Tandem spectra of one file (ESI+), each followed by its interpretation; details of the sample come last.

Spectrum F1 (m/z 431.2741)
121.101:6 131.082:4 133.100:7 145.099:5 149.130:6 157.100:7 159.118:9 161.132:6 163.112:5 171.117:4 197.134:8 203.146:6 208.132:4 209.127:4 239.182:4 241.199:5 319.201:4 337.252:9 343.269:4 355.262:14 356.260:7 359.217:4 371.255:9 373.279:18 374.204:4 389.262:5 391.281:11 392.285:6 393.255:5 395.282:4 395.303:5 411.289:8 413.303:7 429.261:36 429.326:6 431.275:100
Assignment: Composition C24H40NaO5+; not identified further. Retention time: 312 s.

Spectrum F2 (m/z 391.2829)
109.101:3 119.085:5[C9H11+] 121.100:4[C9H13+] 131.085:3 133.101:5[C10H13+] 135.116:7[C10H15+] 145.101:7[C11H13+] 147.116:9[C11H15+] 149.131:7[C11H17+] 159.116:17[C12H15+] 161.132:12[C12H17+] 173.131:8[C13H17+] 175.148:5[C13H19+] 177.126:5[C12H17O+] 181.121:3 185.131:4[C14H17+] 191.143:3 193.122:4 195.137:6[C12H19O2+] 199.147:6[C15H19+] 207.135:5 213.162:6[C16H21+] 215.177:3 227.177:3 241.195:3 254.200:3 255.208:4[C19H27+] 313.215:3 319.240:4 337.251:15[C24H33O+ (loss of 3 H2O)] 343.261:4 355.262:100[C24H35O2+ (loss of 2 H2O)] 356.265:21 373.272:59[C24H37O3+ (loss of H2O)] 374.276:13 391.278:6[C24H39O4+ (precursor)]
Assignment: [M+H-H2O]+ of C24H40O5; probably cholic acid, CC(CCC(=O)O)C1CCC2C3C(O)CC4CC(O)CCC4(C)C3CC(O)C12C or a near isomer. Likely class: Steroids and steroid derivatives. Confidence 0.76. Retention time: 295 s.
Structure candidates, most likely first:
cholic acid, CC(CCC(=O)O)C1CCC2C3C(O)CC4CC(O)CCC4(C)C3CC(O)C12C as [M+H-H2O]+ 0.36
CC(CCC(=O)O)C1CCC2C3CCC4CC(O)CCC4(C)C34OC4CC12C as [M+H]+ 0.04
3beta-Hydroxy-11-oxo-5beta-cholan-24-oic Acid, CC(CCC(=O)O)C1CCC2C3CCC4CC(O)CCC4(C)C3C(=O)CC12C as [M+H]+ 0.04
CC(CCC(=O)O)C1CCC2C3C(O)CC4CC(O)CCC4(C)C3C(O)CC12C as [M+H-H2O]+ 0.04
3alpha,12alpha,15alpha-Trihydroxy-5beta-cholan-24-oic Acid, CC(CCC(=O)O)C1CC(O)C2C3CCC4CC(O)CCC4(C)C3CC(O)C12C as [M+H-H2O]+ 0.04
other 0.48

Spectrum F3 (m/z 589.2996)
120.081:10[C8H10N+] 149.031:5 205.085:5[C12H13O3+] 211.129:5[C7H19N2O5+] 213.118:12[C5H17N4O5+] 247.179:7[C15H23N2O+] 251.121:9[C9H19N2O6+] 253.129:5[C11H17N4O3+] 272.152:5[C16H20N2O2+•] 299.145:5 301.148:8[C12H21N4O5+] 303.173:5[C22H23O+] 331.160:6[C13H23N4O6+] 333.180:7[C18H25N2O4+] 343.162:32 344.167:17[C14H24N4O6+•] 346.190:25[C22H24N3O+] 347.196:5 348.201:10 386.185:7[C24H24N3O2+] 406.205:9 421.235:8 422.243:7 462.198:12[C26H28N3O5+] 463.205:9[C26H29N3O5+•] 464.217:52 465.222:29[C28H33O6+] 466.234:11 481.784:5 488.292:5 545.200:5 545.230:6 586.232:13 586.341:6 587.286:28 589.303:100[C33H41N4O6+ (precursor)]
Assignment: Ion formula probably C33H41N4O6+. Confidence 0.57. Retention time: 289 s.
Structure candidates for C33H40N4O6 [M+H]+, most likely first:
C=CC1=C(C)C(CC2=NC(=Cc3[nH]c(CC4NC(=O)C(C)=C4CC)c(C)c3CCC(=O)O)C(CCC(=O)O)=C2C)NC1=O 0.38
CCC1=C(C)C(=Cc2[nH]c(Cc3[nH]c(C=C4NC(=O)C(C)=C4CC)c(C)c3CCC(=O)O)c(CCC(=O)O)c2C)NC1=O 0.07
other 0.55

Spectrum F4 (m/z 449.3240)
95.088:5 121.102:5 123.079:6[C8H11O+] 133.103:7 141.091:4 145.103:8 147.118:5 159.121:7 171.115:4 183.113:6 187.151:4 197.132:5[C15H17+] 199.147:10[C15H19+] 213.162:13[C16H21+] 214.171:4 219.130:4 241.195:4 253.193:4 254.202:5 255.212:9 271.205:4[C19H27O+] 285.191:4 305.215:5 319.235:5 356.267:4 395.290:12[C27H39O2+ (loss of 3 H2O)] 398.312:4 413.302:100[C27H41O3+ (loss of 2 H2O)] 414.308:31 415.303:5 431.259:7 431.315:72[C27H43O4+ (loss of H2O)] 432.317:12 433.310:8 447.268:34 449.319:4[C27H45O5+ (precursor)]
Assignment: Composition C27H45O5+; not identified further. This scan alone may not settle the call. Confidence 0.96. Retention time: 289 s.

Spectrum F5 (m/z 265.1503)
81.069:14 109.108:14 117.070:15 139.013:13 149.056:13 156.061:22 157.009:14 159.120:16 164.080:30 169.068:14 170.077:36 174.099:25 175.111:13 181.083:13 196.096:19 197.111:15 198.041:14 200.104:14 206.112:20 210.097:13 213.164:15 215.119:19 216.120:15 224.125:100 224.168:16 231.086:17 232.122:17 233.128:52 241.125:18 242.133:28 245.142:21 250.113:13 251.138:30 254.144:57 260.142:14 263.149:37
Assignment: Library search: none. No formula scored well. Fragments with one fitting formula: 81.069 C6H9+. Retention time: 285 s.

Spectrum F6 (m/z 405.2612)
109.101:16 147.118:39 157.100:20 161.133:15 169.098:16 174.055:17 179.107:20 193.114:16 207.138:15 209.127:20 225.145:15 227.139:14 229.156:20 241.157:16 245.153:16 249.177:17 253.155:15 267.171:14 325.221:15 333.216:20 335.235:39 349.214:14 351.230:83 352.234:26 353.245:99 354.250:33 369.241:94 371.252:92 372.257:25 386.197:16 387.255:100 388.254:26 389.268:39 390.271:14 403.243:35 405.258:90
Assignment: Composition C24H37O5+; not identified further. This scan alone may not settle the call. Retention time: 293 s.

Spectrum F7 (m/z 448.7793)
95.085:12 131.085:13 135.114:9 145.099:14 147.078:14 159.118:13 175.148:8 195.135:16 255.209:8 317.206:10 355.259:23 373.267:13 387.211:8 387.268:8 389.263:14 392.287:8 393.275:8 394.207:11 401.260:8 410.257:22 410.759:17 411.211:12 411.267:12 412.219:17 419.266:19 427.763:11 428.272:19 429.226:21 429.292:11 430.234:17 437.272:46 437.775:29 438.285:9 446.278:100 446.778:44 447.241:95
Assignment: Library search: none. No formula scored well. Fragments with one fitting formula: 131.085 C10H11+, 95.085 C7H11+. Retention time: 314 s.

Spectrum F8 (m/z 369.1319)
107.086:6[C8H11+] 119.085:17[C9H11+] 123.081:6 131.085:9[C10H11+] 133.101:18[C10H13+] 135.118:7 145.101:13[C11H13+] 147.115:12 157.097:9 159.116:11[C12H15+] 161.129:8 169.103:6 171.114:5 173.133:10[C13H17+] 175.143:5 183.116:7 185.132:10[C14H17+] 187.147:8[C14H19+] 193.122:5[C12H17O2+] 199.146:16 201.163:4[C15H21+] 211.147:9 213.165:16[C13H25S+] 225.162:6 229.158:5 231.171:4[C14H24NaO+] 235.171:5 239.175:4 247.167:11[C14H24NaO2+] 259.169:5 261.181:11[C15H26NaO2+] 313.072:9[C12H18NaO6S+ (loss of C4H8)] 337.245:6 353.245:22 355.261:52 369.132:100[C16H26NaO6S+ (precursor)]
Assignment: C16H26NaO6S+; most likely C16H26O6S as [M+Na]+. No structure assigned. Another ion of the same compound would help confirm this. Confidence 0.77. Retention time: 286 s.

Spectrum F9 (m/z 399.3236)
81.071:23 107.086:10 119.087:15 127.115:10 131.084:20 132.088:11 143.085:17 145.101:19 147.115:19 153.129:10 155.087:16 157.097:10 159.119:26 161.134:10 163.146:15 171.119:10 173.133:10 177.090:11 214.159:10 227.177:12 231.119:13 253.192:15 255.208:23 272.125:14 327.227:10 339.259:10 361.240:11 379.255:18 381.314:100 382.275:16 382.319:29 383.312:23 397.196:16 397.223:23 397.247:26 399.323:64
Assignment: Composition C27H43O2+; not identified further. Retention time: 293 s.

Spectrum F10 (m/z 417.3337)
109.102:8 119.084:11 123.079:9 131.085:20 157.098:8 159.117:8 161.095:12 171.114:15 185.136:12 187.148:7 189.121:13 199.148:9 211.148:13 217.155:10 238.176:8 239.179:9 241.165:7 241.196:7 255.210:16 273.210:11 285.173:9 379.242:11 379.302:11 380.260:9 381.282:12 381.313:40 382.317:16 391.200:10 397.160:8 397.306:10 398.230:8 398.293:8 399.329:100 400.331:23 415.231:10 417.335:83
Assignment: Composition C27H45O3+; not identified further. Retention time: 290 s.

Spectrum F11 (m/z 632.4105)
159.115:3[C12H15+] 185.092:3 185.132:2[C14H17+] 207.137:2[C13H19O2+] 225.121:2 228.190:2 253.098:3 293.208:2[C18H29O3+] 355.262:16[C24H35O2+] 356.264:5 373.271:4[C24H37O3+] 391.283:4[C24H39O4+] 392.244:3[C22H34NO5+] 399.222:2 409.218:2[C22H33O7+] 411.223:4[C21H33NO7+•] 418.256:2[C24H36NO5+] 419.260:2[C21H39O8+] 427.216:7[C21H33NO8+•] 429.229:18 430.233:3 445.228:4 446.778:2 447.239:36[C25H35O7+] 448.247:12 463.231:3[C25H35O8+] 465.250:13 466.254:4 605.903:2 614.398:3[C36H56NO7+ (loss of H2O)] 622.901:3 623.410:4 623.905:2 625.538:2 630.416:2 632.414:100[C36H58NO8+ (precursor)]
Assignment: Ion formula probably C36H58NO8+. This scan alone may not settle the call. Confidence 0.53. Retention time: 310 s.

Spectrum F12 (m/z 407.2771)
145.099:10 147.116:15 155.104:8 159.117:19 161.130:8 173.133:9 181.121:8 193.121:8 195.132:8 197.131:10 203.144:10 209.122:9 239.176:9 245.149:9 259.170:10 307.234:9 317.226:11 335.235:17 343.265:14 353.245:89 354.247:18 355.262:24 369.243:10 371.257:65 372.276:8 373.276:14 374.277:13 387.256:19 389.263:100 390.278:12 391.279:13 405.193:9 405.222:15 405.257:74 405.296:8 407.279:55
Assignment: Composition C24H39O5+; not identified further. This scan alone may not settle the call. Retention time: 316 s.

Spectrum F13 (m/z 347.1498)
81.070:5[C6H9+] 95.077:5 97.105:6 123.118:5 137.090:4 143.877:5 151.075:3 155.114:5 159.106:6 165.091:91[C10H13O2+] 166.094:8 167.100:3 173.123:3 191.177:6[C14H23+] 192.099:4 203.104:4 203.138:3 207.110:6 207.140:5[C10H23O2S+] 211.095:7[C11H15O4+] 219.174:6[C15H23O+] 245.052:5 245.083:100[C11H17O4S+] 246.080:8 247.081:10 253.164:4 264.122:5 287.115:5 298.158:4 301.095:6 301.145:58[C15H25O4S+ (loss of CH2O2)] 302.149:20 310.275:4 329.143:4 331.163:4 345.127:4
Assignment: C16H27O6S+; most likely C16H26O6S as [M+H]+. No structure assigned. Confidence 0.79. Retention time: 286 s.

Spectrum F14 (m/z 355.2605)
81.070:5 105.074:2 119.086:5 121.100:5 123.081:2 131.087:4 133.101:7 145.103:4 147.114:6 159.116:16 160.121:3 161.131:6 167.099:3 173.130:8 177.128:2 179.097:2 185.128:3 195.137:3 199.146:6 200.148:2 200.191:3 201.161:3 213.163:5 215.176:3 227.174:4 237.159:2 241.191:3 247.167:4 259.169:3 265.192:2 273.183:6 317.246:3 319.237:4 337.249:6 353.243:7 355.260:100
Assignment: C24H35O2+; most likely C24H38O4 as [M+H-2H2O]+. No structure assigned. Retention time: 294 s.

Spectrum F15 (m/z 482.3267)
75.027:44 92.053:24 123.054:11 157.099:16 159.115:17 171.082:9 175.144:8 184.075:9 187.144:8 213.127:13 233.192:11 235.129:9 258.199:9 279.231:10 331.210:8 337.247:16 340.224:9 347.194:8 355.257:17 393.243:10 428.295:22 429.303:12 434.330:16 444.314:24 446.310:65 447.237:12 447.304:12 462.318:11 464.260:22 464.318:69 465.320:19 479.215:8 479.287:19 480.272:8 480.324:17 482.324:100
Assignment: Composition C27H48NO4S+; not identified further. This scan alone may not settle the call. Retention time: 313 s.

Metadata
Species: Mus musculus
Acquired on: maXis
Preparation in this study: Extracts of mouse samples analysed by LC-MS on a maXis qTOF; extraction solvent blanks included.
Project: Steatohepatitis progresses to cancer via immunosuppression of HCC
Keywords: HCC, NAFLD, NASH
Repository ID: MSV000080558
